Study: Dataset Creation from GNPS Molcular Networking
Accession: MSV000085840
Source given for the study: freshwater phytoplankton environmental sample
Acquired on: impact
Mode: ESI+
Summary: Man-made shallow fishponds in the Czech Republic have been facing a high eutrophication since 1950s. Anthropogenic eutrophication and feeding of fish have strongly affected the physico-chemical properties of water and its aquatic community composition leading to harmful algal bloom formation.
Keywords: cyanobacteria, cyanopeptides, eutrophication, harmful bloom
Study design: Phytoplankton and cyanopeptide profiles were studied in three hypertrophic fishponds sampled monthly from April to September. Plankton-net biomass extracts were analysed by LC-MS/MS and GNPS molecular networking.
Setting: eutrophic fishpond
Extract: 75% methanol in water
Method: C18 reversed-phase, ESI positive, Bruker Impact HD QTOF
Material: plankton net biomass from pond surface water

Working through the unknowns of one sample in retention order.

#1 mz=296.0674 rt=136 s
104.1071(100)[C5H14NO+ choline] 105.1103(6) 236.9926(34)[C5H11KO6P+ (C3H9N lost)] 296.0662(16)[C8H20KNO6P+ precursor]
Call: Likely Glycero-3-phosphocholine, C[N+](C)(C)CCOP(=O)([O-])OCC(O)CO (C8H20NO6P, [M+K]+). Likely class: Glycerophospholipids.
Structure candidates for C8H20NO6P [M+K]+, most likely first: Glycero-3-phosphocholine, C[N+](C)(C)CCOP(=O)([O-])OCC(O)CO, p=87% | something else, p=13%

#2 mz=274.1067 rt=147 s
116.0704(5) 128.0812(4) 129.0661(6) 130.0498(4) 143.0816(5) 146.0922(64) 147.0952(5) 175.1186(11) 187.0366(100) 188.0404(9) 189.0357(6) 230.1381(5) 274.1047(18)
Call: Low-mass fragments fit 146.0922 C5H12N3O2+, 143.0816 C6H11N2O2+, 129.0661 C5H9N2O2+.

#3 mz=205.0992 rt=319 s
118.0651(35)[C8H8N+ (C3H5NO2 lost)] 132.0806(10)[C9H10N+ (C2H3NO2 lost)] 142.0654(4)[C10H8N+ (CH5NO2 lost)] 143.0729(5) 144.0810(29)[C10H10N+ (CH3NO2 lost)] 146.0602(100)[C9H8NO+ (C2H5NO lost)] 147.0633(11) 159.0919(12)[C10H11N2+ tryptophan immonium] 170.0603(9)[C11H8NO+ (H2O + NH3 lost)] 188.0706(28)[C11H10NO2+ (NH3 lost)] 189.0742(4)
Call: Likely Tryptophan, NC(Cc1c[nH]c2ccccc12)C(=O)O (C11H12N2O2, [M+H]+). Likely class: Indoles and derivatives.
Structure candidates for C11H12N2O2 [M+H]+, most likely first: Tryptophan, NC(Cc1c[nH]c2ccccc12)C(=O)O, p=71% | something else, p=29%

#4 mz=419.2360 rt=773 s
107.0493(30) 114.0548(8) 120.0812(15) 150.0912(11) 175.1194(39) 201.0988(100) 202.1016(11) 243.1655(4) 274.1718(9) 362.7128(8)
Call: Low-mass fragments fit 120.0812 C8H10N+, 114.0548 C5H8NO2+.

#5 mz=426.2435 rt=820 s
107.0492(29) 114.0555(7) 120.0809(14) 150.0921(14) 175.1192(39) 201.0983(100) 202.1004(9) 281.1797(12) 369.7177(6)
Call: Low-mass fragments fit 150.0921 C9H12NO+, 120.0809 C8H10N+, 114.0555 C5H8NO2+.

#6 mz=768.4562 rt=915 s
100.1123(21)[C6H14N+] 142.1593(39)[C9H20N+] 146.1173(10)[C7H16NO2+] 154.1591(25)[C10H20N+] 172.1708(11)[C10H22NO+] 182.1541(100)[C11H20NO+] 183.1573(10) 317.2233(8)[C19H29N2O2+] 345.2184(49)[C20H29N2O3+] 346.2206(10) 349.1762(26)[C18H25N2O5+] 350.1811(5) 363.2289(7)[C20H31N2O4+] 490.3291(56)[C27H44N3O5+] 491.3325(19)
Call: C41H62N5O9+; most likely C41H61N5O9 as [M+H]+. No structure assigned. Likely class: Peptidomimetics.
Structure candidates for C41H61N5O9 [M+H]+, most likely first: Microginin KR767, CCCCCCCC(NC)C(O)C(=O)NC(Cc1ccc(O)cc1)C(=O)N(C)C(CC(C)C)C(=O)N1CCCC1C(=O)NC(Cc1ccc(O)cc1)C(=O)O, p=17% | Microginin 767, CCCCCCCC(NC)C(O)C(=O)NC(Cc1ccc(O)cc1)C(=O)N(C)C(C(=O)N1CCCC1C(=O)NC(Cc1ccc(O)cc1)C(=O)O)C(C)CC, p=7% | something else, p=76%

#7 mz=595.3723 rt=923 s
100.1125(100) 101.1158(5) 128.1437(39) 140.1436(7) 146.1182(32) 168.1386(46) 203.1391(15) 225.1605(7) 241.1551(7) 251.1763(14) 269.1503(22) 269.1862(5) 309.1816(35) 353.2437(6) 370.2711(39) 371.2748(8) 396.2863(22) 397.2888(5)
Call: Low-mass fragments fit 146.1182 C7H16NO2+, 140.1436 C9H18N+, 128.1437 C8H18N+, 100.1125 C6H14N+.

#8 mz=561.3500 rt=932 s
144.0114(12)[C5H6NO2S+] 154.1595(87)[C10H20N+] 155.1619(8) 185.1652(30)[C10H21N2O+] 213.0695(100) 213.1602(11)[C11H21N2O2+] 214.0724(10) 222.2225(40)[C15H28N+] 223.2244(7) 251.2110(5) 253.2278(45)[C15H29N2O+] 254.2305(6) 281.2230(45)[C16H29N2O2+] 282.2263(7) 312.1376(11)[C14H22N3O3S+]
Call: [M+H]+ of C30H48N4O4S; a weak lead is Aeruginosamide, CCC(C)C(C(=O)NC(C(=O)N1CCCC1c1nc(C(=O)OC)cs1)C(C)C)N(CC=C(C)C)CC=C(C)C or something close to it. Likely class: Carboxylic acids and derivatives.
Structure candidates for C30H48N4O4S [M+H]+, most likely first: Aeruginosamide, CCC(C)C(C(=O)NC(C(=O)N1CCCC1c1nc(C(=O)OC)cs1)C(C)C)N(CC=C(C)C)CC=C(C)C, p=56% | COC(=O)c1csc(C2CCCN2C(=O)C(NC(=O)C(CC(C)C)N(CC=C(C)C)CC=C(C)C)C(C)C)n1 (in silico), p=4% | something else, p=40%

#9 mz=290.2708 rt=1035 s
118.0859(6)[C5H12NO2+] 122.0811(10)[C4H12NO3+] 145.1017(2) 229.1319(3) 242.2480(58)[C15H32NO+ (CH4O2 lost)] 243.2519(9) 257.1298(7) 272.2565(2) 288.2891(2) 290.2695(100)[C16H36NO3+ precursor]
Call: C16H36NO3+; most likely C16H35NO3 as [M+H]+. No structure assigned. Likely class: Organonitrogen compounds.
Structure candidates for C16H35NO3 [M+H]+, most likely first: N,N-bis(2-hydroxyethyl)dodecan-1-amine oxide, CCCCCCCCCCCC[N+]([O-])(CCO)CCO, p=46% | something else, p=54%

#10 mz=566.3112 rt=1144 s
104.1073(78)[C5H14NO+] 105.1102(4) 184.0738(100)[C5H15NO4P+] 185.0775(5) 534.2840(6)[C25H45NO9P+ (CH4O lost)] 548.3004(4)[C26H47NO9P+ (H2O lost)] 566.3107(36)[C26H49NO10P+ precursor]
Call: Best ion formula, uncertain: C26H49NO10P+.

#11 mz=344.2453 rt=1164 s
105.0698(6)[C8H9+] 107.0866(6)[C8H11+] 119.0855(6)[C9H11+] 137.0597(25)[C8H9O2+] 147.0809(6)[C10H11O+] 203.1440(5) 213.1257(4) 221.1548(8) 249.1490(100)[C15H21O3+ (C3H13NO2 lost)] 250.1517(18) 267.1597(17)[C15H23O4+ (C3H11NO lost)]
Call: C18H34NO5+; most likely C18H30O5 as [M+NH4]+. No structure assigned.

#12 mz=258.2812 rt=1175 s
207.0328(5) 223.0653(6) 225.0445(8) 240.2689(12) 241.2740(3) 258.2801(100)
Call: Best ion formula, uncertain: C16H36NO+.

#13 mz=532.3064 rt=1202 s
104.1073(52)[C5H14NO+] 184.0737(100)[C5H15NO4P+] 185.0771(6) 514.2941(19)[C26H45NO7P+ (H2O lost)] 515.2974(5)
Call: Likely the lipid PC 18:3 (C26H46NO8P, [M+H]+).

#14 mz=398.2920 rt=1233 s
200.1642(8)[C11H22NO2+] 348.2546(100)[C21H34NO3+ (CH6O2 lost)] 349.2575(25) 366.2648(57)[C21H36NO4+ (CH4O lost)] 367.2687(15)
Call: Best ion formula, uncertain: C22H40NO5+.

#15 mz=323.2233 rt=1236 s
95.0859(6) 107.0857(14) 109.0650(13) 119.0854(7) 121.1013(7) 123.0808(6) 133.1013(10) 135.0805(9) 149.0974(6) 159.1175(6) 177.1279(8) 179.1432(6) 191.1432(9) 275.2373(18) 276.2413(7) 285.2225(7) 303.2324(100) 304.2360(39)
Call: Best ion formula, uncertain: C19H31O4+. Much of the strong signal is not assigned to this ion.
